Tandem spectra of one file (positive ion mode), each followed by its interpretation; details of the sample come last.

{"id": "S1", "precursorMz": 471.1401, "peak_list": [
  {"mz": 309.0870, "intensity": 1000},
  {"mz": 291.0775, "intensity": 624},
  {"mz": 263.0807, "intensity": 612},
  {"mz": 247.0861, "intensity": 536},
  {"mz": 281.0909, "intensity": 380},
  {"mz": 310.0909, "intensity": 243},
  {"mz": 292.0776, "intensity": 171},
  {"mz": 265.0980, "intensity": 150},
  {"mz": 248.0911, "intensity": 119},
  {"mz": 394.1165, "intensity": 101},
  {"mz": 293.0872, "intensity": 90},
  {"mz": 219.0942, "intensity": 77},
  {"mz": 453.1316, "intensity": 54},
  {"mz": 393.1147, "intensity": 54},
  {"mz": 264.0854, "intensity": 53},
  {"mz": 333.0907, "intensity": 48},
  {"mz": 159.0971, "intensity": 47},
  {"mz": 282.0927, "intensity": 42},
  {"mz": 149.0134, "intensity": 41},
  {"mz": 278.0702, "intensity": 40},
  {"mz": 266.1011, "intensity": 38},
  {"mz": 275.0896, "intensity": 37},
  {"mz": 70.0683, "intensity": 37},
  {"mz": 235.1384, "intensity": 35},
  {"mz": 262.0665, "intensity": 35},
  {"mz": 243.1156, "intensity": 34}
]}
Likely formula C23H22N2O9 ([M+H]+, ion C23H23N2O9+). Elutes at 4.2 min.
Peak formulas, by exact mass: m/z 247.0861 C13H13NO4+•; m/z 263.0807 C13H13NO5+•; m/z 265.0980 C16H13N2O2+; m/z 281.0909 C13H15NO6+•; m/z 291.0775 C17H11N2O3+; m/z 293.0872 C11H17O9+; m/z 309.0870 C17H13N2O4+; m/z 453.1316 C23H21N2O8+ (loss of H2O)

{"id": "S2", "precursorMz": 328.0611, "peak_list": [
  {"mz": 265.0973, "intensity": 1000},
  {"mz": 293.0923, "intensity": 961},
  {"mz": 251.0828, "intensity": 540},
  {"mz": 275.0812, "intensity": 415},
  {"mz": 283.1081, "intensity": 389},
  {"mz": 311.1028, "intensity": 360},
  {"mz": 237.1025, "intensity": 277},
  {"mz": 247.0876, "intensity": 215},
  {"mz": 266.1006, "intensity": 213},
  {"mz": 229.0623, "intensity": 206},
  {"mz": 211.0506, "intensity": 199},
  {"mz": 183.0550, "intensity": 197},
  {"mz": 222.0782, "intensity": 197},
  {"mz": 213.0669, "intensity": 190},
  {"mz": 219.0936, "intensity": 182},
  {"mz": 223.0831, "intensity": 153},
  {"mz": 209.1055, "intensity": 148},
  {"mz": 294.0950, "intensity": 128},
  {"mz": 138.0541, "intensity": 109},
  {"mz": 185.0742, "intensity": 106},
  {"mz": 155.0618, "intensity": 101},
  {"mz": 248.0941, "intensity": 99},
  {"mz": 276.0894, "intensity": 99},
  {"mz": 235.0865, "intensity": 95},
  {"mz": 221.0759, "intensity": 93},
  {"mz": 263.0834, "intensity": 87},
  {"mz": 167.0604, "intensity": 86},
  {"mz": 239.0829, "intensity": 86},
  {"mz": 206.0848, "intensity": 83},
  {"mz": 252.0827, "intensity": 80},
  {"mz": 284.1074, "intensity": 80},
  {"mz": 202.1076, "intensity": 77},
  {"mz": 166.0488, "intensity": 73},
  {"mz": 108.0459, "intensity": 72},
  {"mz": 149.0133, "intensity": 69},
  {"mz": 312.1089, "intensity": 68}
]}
Formula candidates: C14H16Cl2N3O2+ (55% of fragment height). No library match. Elutes at 4.6 min.

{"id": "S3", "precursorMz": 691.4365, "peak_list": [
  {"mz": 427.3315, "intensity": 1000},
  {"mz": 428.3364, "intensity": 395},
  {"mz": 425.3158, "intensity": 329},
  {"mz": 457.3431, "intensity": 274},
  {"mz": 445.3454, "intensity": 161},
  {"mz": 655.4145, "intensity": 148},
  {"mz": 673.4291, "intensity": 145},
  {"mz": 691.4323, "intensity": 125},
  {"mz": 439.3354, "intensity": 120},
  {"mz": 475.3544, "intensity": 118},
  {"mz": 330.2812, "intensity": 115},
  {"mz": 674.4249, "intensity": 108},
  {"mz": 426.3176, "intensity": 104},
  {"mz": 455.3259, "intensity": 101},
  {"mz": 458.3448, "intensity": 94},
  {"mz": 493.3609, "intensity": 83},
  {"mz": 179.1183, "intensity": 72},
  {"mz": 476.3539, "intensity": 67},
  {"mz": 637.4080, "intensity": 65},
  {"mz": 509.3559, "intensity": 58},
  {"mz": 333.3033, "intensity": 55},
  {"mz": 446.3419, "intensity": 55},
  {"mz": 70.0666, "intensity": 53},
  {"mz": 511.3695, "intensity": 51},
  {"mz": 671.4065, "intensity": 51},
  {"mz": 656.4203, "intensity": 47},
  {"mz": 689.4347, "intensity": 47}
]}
Losses from the precursor: H2O to 673.4291, 2 H2O to 655.4145. No confident formula. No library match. Elutes at 5.4 min.

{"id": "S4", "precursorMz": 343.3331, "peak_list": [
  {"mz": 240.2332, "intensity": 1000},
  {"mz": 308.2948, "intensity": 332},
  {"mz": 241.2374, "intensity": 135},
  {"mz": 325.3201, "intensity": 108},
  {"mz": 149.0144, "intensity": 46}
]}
Best ion formula, uncertain: C20H43N2O2+. Elutes at 5.7 min.
Peak formulas, by exact mass: m/z 240.2332 C15H30NO+; m/z 308.2948 C20H38NO+ (loss of H2O + NH3)

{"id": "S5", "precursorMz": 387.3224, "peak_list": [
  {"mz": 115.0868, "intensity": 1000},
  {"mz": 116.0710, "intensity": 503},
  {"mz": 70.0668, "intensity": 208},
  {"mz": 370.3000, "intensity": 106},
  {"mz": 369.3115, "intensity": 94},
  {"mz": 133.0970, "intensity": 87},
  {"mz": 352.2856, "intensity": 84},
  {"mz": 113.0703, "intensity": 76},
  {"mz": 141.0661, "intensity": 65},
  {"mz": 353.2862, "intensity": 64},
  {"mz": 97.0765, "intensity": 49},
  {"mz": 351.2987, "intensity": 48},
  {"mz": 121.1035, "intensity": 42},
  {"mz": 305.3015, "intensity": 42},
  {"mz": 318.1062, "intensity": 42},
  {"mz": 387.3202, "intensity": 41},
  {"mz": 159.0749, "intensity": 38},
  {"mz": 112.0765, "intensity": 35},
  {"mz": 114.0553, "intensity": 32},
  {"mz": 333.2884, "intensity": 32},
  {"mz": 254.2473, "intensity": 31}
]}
[M+H]+ of C21H42N2O4; a weak lead is 3-hydroxyhexadecanoyl ornithine, CCCCCCCCCCCCCC(O)CC(=O)NC(CCCN)C(=O)O or something close to it. Likely class: Carboxylic acids and derivatives. Elutes at 6.2 min.
Peak formulas, by exact mass: m/z 97.0765 C5H9N2+; m/z 113.0703 C5H9N2O+; m/z 115.0868 C5H11N2O+; m/z 116.0710 C5H10NO2+; m/z 133.0970 C5H13N2O2+; m/z 141.0661 C6H9N2O2+; m/z 352.2856 C21H38NO3+ (loss of H2O + NH3); m/z 369.3115 C21H41N2O3+ (loss of H2O); m/z 387.3202 C21H43N2O4+ (precursor)
Possible structures for C21H42N2O4 [M+H]+ (probability): 3-hydroxyhexadecanoyl ornithine, CCCCCCCCCCCCCC(O)CC(=O)NC(CCCN)C(=O)O: 0.60; other: 0.40

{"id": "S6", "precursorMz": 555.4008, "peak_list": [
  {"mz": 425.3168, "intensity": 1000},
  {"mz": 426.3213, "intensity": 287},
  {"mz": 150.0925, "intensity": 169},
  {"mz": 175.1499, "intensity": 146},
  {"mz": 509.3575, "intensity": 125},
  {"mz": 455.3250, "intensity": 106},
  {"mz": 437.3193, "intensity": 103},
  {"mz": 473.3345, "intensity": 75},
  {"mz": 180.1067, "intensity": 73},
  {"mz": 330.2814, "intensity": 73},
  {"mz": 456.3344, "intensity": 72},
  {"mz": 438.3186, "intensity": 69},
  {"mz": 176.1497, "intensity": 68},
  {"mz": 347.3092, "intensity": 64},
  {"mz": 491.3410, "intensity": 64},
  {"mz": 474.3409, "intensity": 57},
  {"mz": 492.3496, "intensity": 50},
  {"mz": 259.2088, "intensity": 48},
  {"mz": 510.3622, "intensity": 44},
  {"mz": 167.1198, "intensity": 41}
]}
Losses from the precursor: C2H6O to 509.3575. Fragments with one fitting formula: 150.0925 C9H12NO+. No confident formula. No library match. Elutes at 6.2 min.

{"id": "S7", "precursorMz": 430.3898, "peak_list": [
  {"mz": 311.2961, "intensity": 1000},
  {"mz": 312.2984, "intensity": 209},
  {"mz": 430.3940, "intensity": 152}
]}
Best ion formula, uncertain: C25H52NO4+. Elutes at 8.0 min.
Peak formulas, by exact mass: m/z 311.2961 C20H39O2+; m/z 430.3940 C25H52NO4+ (precursor)
Possible structures (probability): bis(2-hydroxyethyl)-methyl-(2-octadecanoyloxyethyl)azanium, CCCCCCCCCCCCCCCCCC(=O)OCC[N+](C)(CCO)CCO as [M]+: 0.23; 2-(2-prop-2-enoxyethoxy)ethyl octadecanoate, C=CCOCCOCCOC(=O)CCCCCCCCCCCCCCCCC as [M+NH4]+: 0.07; other: 0.70

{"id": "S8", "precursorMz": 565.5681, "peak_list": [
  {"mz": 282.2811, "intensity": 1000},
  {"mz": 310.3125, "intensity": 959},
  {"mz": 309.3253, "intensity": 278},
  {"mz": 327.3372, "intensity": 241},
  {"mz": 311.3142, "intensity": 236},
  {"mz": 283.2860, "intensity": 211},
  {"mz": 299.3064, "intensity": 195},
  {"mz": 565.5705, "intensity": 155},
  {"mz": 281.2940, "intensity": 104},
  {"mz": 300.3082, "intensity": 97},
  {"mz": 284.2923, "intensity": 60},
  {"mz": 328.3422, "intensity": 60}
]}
[M+H]+ of C36H72N2O2; a weak lead is N-[2-(hexadecanoylamino)ethyl]octadecanamide, CCCCCCCCCCCCCCCCCC(=O)NCCNC(=O)CCCCCCCCCCCCCCC or something close to it. Likely class: Fatty Acyls. Elutes at 9.0 min.
Peak formulas, by exact mass: m/z 282.2811 C18H36NO+; m/z 299.3064 C18H39N2O+; m/z 310.3125 C20H40NO+; m/z 327.3372 C20H43N2O+; m/z 565.5705 C36H73N2O2+ (precursor)
Possible structures for C36H72N2O2 [M+H]+ (probability): N-[2-(hexadecanoylamino)ethyl]octadecanamide, CCCCCCCCCCCCCCCCCC(=O)NCCNC(=O)CCCCCCCCCCCCCCC: 0.43; other: 0.57

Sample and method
Source given for the study: food metagenome
Acquired on: maXis
Sample metadata: method: C18 RP-UHPLC, positive mode, Bruker maXis Impact; extract: ethanol extraction; material: Swafford mystery beer 2; beverage category: grain/grass
Study: GFOP beverage
Tags: food, beverage
